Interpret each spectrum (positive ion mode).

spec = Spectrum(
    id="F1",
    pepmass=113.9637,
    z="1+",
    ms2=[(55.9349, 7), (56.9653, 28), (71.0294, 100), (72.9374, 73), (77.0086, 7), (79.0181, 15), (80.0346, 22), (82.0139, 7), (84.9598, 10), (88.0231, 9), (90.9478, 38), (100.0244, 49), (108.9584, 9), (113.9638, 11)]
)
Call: Likely iron adduct ion: FeC2H4NO+. A better scan would help confirm this. (p = 0.95). Observed at 22 s.

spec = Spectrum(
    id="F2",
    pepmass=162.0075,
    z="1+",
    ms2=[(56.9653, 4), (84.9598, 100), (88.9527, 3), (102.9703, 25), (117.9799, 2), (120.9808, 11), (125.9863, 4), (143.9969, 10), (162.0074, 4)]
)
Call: Reads as inorganic or metal-containing ion. (p = 0.80). Observed at 22 s.

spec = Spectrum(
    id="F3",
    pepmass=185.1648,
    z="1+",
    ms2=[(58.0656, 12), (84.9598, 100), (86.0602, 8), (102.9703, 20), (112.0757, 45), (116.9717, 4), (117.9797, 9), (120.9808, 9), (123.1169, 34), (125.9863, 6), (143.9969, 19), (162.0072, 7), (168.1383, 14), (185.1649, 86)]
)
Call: Ion formula C10H21N2O+; adduct and structure open. Observed at 22 s.

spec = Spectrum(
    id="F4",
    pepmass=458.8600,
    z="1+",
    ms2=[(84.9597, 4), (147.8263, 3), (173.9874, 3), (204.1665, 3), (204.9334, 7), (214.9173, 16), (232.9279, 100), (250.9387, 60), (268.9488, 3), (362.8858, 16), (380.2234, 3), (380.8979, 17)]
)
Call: Reads as inorganic or metal-containing ion. (p = 0.80). Observed at 23 s.

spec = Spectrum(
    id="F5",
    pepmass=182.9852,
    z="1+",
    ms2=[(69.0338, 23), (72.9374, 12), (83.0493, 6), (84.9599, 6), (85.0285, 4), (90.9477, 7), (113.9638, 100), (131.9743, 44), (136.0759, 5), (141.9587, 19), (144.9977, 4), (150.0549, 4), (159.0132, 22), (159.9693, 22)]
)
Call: Reads as inorganic or metal-containing ion. (p = 0.80). Observed at 23 s.

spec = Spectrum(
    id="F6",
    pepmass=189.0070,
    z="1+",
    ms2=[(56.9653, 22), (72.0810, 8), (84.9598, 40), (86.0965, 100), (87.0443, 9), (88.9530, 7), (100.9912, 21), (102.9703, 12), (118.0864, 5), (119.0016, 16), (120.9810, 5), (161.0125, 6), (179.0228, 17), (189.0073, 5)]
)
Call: Likely calcium adduct ion: CaC5H9O5+. A better scan would help confirm this. (p = 0.95). Observed at 24 s.

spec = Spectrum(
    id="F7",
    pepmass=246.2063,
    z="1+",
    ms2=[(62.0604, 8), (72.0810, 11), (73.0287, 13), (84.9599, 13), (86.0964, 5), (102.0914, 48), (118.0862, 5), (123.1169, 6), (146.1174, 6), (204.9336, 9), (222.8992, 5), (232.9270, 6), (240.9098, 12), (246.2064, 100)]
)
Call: Ion formula probably C13H28NO3+. (p = 0.82). Observed at 24 s.
Peaks: 246.2064 C13H28NO3+ (precursor); 146.1174 C7H16NO2+; 123.1169 C9H15+; 118.0862 C5H12NO2+; 102.0914 C5H12NO+; 86.0964 C5H12N+; 73.0287 C3H5O2+; 72.0810 C4H10N+; 62.0604 C2H8NO+

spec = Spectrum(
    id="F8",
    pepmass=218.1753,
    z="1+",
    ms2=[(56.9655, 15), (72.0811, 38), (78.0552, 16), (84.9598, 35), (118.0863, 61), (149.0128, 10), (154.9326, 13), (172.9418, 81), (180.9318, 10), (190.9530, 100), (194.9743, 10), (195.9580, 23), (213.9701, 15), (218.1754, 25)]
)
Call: C11H24NO3+; most likely C11H23NO3 as [M+H]+. No structure assigned. Some main peaks are unassigned, so the spectrum may be mixed. Observed at 25 s.

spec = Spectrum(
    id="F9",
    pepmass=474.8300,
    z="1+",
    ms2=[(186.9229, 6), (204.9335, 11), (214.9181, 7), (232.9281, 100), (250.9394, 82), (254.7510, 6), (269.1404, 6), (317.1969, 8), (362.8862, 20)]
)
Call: Reads as inorganic or metal-containing ion. (p = 0.80). Observed at 25 s.

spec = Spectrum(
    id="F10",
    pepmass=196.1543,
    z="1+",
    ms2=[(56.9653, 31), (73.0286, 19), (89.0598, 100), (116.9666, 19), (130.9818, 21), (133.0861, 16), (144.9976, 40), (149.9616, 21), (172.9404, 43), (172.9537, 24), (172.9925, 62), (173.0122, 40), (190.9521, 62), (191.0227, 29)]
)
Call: Tentatively 2-[2-(2-Ethoxyethoxy)ethoxy]ethanol, CCOCCOCCOCCO (C8H18O4, [M+NH4]+). Some main peaks are unassigned, so the spectrum may be mixed. Observed at 25 s.

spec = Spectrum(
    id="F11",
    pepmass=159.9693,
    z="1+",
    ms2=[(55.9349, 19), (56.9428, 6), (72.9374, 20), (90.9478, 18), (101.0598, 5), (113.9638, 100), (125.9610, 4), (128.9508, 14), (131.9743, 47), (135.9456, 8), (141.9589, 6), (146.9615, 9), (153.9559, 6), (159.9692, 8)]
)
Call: Reads as inorganic or metal-containing ion. (p = 0.80). Observed at 25 s.

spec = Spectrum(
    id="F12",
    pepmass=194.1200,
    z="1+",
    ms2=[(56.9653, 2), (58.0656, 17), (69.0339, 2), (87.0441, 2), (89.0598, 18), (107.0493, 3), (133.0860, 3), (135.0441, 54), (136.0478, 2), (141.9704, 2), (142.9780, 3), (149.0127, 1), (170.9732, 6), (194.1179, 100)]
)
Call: C11H16NO2+; most likely C11H15NO2 as [M+H]+. No structure assigned. (p = 0.83). Observed at 26 s.
Possible structures for C11H15NO2 [M+H]+ (probability): 0.20 Butyl 4-aminobenzoate, CCCCOC(=O)c1ccc(N)cc1; 0.04 pentyl pyridine-4-carboxylate, CCCCCOC(=O)c1ccncc1; 0.76 other
Peaks: 194.1179 C11H16NO2+ (precursor); 135.0441 C8H7O2+ loss of C3H9N; 107.0493 C7H7O+ loss of C4H9NO; 58.0656 C3H8N+

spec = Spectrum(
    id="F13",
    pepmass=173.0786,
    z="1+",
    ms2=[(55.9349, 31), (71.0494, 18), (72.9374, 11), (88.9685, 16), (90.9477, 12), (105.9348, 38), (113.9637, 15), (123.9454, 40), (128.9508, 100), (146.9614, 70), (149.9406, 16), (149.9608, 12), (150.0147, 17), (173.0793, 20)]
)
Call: Ion formula probably C6H14NaO4+. A better scan would help confirm this. Some main peaks are unassigned, so the spectrum may be mixed. Observed at 26 s.

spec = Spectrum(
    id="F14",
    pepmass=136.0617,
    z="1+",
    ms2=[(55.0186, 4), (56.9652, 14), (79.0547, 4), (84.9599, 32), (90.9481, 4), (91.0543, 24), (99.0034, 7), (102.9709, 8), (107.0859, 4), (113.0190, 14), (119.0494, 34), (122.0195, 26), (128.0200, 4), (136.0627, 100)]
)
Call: Ion formula probably C5H6N5+. Observed at 26 s.

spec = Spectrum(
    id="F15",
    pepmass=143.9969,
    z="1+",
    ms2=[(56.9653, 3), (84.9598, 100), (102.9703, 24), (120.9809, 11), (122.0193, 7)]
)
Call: Reads as inorganic or metal-containing ion. (p = 0.80). Observed at 27 s.

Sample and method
Source given for the study: environmental samples
MS platform: Q Exactive
Preparation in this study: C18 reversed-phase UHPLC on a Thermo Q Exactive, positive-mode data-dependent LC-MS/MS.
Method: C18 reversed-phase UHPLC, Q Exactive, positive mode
Data set: EMP 500 Metabolomics
Keywords: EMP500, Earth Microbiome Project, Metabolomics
